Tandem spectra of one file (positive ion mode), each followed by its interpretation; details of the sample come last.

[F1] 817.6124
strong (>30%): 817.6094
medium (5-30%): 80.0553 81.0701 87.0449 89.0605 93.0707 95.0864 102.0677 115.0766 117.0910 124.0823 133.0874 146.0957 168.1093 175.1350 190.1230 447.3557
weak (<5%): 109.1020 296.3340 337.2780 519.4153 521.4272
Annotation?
By mass alone: 117.0910 C6H13O2+, 81.0701 C6H9+. Formula: undetermined. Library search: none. Observed at 415 s.

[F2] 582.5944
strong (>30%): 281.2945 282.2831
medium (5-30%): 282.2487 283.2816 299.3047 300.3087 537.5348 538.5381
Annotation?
Neutral losses: C2H7N to 537.5348. Peaks explained: 537.5348 C34H69N2O2+, 299.3047 C18H39N2O+, 281.2945 C18H37N2+. Tentative composition C36H76N3O2+. Much of the strong signal is not assigned to this ion. Observed at 417 s.

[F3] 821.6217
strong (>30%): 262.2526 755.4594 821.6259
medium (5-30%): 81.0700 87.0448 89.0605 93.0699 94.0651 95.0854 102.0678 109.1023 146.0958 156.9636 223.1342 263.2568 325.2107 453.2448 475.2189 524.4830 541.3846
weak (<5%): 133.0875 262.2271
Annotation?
By mass alone: 95.0854 C7H11+, 94.0651 C6H8N+, 81.0700 C6H9+. Formula: undetermined. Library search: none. Observed at 418 s.

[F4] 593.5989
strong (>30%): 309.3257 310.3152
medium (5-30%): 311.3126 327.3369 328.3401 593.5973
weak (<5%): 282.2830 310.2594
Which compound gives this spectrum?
Tentative composition C38H77N2O2+. The call may need more than this one scan. Much of the strong signal is not assigned to this ion. Observed at 418 s.

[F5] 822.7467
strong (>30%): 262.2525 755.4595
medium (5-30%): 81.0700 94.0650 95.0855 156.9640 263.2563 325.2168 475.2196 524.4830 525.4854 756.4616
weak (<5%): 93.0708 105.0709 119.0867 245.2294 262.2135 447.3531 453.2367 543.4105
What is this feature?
By mass alone: 95.0855 C7H11+, 94.0650 C6H8N+, 81.0700 C6H9+. Formula: undetermined. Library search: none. Observed at 416 s.

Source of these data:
Sample origin: Zea mays with Bacillus subtilis
Acquired on: Q-Exactive
Preparation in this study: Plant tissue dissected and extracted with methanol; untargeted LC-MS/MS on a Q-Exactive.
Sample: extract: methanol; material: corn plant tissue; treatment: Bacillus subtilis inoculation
Project: Corn-Bacillus Interaction V
MassIVE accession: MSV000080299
